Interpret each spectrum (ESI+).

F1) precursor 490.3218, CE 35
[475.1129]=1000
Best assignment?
Ion formula probably C21H48NO11+. This ion alone may not settle the call. Much of the strong signal is not assigned to this ion. Retention time: 44.9 min.

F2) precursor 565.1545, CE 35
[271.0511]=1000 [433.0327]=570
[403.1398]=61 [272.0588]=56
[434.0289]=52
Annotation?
Composition C26H29O14+; not identified further. A better scan would help confirm this. Much of the strong signal is not assigned to this ion. Retention time: 45.8 min.

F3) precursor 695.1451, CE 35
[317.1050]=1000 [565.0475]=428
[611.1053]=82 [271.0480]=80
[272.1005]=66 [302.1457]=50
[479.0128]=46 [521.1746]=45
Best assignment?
Composition C30H31O19+; not identified further. A better scan would help confirm this. Retention time: 45.6 min.

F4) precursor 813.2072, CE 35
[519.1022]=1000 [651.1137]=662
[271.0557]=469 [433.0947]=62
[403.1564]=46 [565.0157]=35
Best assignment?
Composition C35H41O22+; not identified further. A better scan would help confirm this. Retention time: 45.3 min.

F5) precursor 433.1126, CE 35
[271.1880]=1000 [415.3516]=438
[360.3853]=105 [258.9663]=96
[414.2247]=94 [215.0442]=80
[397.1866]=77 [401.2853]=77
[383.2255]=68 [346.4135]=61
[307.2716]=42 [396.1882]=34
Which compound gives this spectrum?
Ion formula probably C21H21O10+. A better scan would help confirm this. Much of the strong signal is not assigned to this ion. Retention time: 45.2 min.

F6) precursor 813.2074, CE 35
[519.1775]=1000 [651.0671]=596(C23H23O22+)
[270.9923]=483(C6H7O12+) [433.1803]=58(C30H25O3+)
[403.3060]=40
What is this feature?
Composition C35H41O22+; not identified further. A better scan would help confirm this. Retention time: 45.2 min.

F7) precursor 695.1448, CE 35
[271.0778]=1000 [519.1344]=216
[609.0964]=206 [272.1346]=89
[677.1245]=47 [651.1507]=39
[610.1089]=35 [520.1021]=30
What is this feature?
Ion formula probably C30H31O19+. A better scan would help confirm this. Retention time: 45.3 min.

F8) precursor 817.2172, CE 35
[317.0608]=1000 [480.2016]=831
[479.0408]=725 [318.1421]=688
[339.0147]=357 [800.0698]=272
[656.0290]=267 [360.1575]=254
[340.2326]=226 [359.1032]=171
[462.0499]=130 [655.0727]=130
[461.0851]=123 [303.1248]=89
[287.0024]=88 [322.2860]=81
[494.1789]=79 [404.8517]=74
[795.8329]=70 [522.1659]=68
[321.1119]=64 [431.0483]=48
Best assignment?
Ion formula probably C38H41O20+. Retention time: 45.2 min.

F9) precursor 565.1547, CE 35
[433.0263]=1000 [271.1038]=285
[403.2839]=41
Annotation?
Composition C26H29O14+; not identified further. A better scan would help confirm this. Much of the strong signal is not assigned to this ion. Retention time: 45.5 min.

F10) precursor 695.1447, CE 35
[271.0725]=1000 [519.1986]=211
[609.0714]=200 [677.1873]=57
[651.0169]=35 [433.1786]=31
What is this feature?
Ion formula probably C30H31O19+. A better scan would help confirm this. Much of the strong signal is not assigned to this ion. Retention time: 45.3 min.

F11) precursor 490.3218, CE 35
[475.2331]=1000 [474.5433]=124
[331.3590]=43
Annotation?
Ion formula probably C21H48NO11+. This ion alone may not settle the call. Much of the strong signal is not assigned to this ion. Retention time: 44.9 min.

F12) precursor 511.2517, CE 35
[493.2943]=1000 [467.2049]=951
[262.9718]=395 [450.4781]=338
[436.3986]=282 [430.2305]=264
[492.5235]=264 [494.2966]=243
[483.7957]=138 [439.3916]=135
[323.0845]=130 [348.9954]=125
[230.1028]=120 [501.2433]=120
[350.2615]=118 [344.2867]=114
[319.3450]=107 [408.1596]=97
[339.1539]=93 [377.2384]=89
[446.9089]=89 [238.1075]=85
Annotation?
Ion formula probably C21H44KO11+. This ion alone may not settle the call. Much of the strong signal is not assigned to this ion. Retention time: 44.9 min.

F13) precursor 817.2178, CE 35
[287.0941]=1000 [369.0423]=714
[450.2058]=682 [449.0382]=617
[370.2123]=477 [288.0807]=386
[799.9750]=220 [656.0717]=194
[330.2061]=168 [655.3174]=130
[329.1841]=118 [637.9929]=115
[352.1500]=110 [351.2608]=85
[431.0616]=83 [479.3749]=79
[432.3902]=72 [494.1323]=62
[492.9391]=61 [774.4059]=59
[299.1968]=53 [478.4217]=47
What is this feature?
Ion formula probably C38H41O20+. A better scan would help confirm this. Retention time: 45.0 min.

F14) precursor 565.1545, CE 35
[271.0999]=1000 [273.0251]=886(C10H9O9+)
[272.0464]=811 [435.0612]=810
[434.0690]=279(C16H18O14+•) [433.0484]=146
[405.2128]=68
Which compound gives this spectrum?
Composition C26H29O14+; not identified further. A better scan would help confirm this. Retention time: 45.9 min.

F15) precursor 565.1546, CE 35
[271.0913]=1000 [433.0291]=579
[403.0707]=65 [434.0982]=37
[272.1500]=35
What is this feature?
Ion formula probably C26H29O14+. A better scan would help confirm this. Much of the strong signal is not assigned to this ion. Retention time: 45.8 min.

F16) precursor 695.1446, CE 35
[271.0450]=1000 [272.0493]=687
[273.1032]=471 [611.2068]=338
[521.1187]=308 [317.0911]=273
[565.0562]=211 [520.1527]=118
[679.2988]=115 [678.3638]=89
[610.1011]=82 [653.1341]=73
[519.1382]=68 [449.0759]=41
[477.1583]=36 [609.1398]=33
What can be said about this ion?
Composition C30H31O19+; not identified further. A better scan would help confirm this. Retention time: 45.4 min.

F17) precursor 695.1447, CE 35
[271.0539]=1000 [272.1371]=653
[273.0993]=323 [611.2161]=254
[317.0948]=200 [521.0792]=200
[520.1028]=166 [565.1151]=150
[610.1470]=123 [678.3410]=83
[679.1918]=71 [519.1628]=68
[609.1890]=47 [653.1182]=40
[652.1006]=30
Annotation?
Ion formula probably C30H31O19+. Retention time: 45.4 min.

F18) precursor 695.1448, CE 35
[271.0230]=1000 [519.1973]=221
[609.0900]=200(C29H21O15+ (CH10O4 lost)) [677.2324]=47
[651.0988]=35
Best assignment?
Likely formula C30H30O19 ([M+H]+, ion C30H31O19+). A better scan would help confirm this. Retention time: 45.3 min.
Possible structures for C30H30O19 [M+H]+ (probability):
- Apigenin 7-glucuronide-4'-(6''-malonylglucoside), O=C(O)CC(=O)OCC1OC(Oc2ccc(-c3cc(=O)c4c(O)cc(OC5OC(C(=O)O)C(O)C(O)C5O)cc4o3)cc2)C(O)C(O)C1O (0.11)
- none of these (0.89)

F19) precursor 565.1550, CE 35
[433.0553]=1000(C23H13O9+) [271.1559]=235
[403.1896]=50
Identity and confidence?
Composition C26H29O14+; not identified further. A better scan would help confirm this. Retention time: 45.6 min.
Possible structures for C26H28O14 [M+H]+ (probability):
- Apiin, O=c1cc(-c2ccc(O)cc2)oc2cc(OC3OC(CO)C(O)C(O)C3OC3OCC(O)(CO)C3O)cc(O)c12 (0.30)
- none of these (0.70)

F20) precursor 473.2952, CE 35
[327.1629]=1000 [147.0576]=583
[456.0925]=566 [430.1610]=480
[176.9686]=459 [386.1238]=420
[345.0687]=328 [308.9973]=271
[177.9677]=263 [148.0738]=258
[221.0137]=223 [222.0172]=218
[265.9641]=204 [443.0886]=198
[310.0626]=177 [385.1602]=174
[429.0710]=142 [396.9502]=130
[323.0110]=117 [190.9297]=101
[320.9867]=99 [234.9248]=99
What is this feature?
Ion formula probably C21H45O11+. A better scan would help confirm this. Much of the strong signal is not assigned to this ion. Retention time: 44.9 min.

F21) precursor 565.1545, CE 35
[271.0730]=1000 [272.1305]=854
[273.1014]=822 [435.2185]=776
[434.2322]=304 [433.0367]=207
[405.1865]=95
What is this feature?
Ion formula probably C26H29O14+. A better scan would help confirm this. Much of the strong signal is not assigned to this ion. Retention time: 45.8 min.

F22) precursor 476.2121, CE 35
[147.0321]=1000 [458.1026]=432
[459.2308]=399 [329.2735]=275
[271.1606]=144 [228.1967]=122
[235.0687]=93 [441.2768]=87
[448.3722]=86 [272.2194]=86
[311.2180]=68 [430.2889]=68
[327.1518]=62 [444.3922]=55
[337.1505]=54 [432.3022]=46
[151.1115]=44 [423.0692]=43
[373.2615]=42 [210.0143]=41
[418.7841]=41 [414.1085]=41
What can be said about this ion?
Ion formula probably C21H34NO11+. Retention time: 45.1 min.

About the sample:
Listed for the study as a whole: Petroselinum crispum, blank sample
Instrument: LTQ-FT (Thermo Fisher Scientific)
Sample metadata: tissue: shoot; cultivar: Paramount; organism: Petroselinum crispum; treatment: greenhouse grown, 34S labeled
Study: LC-MS analysis of parsley
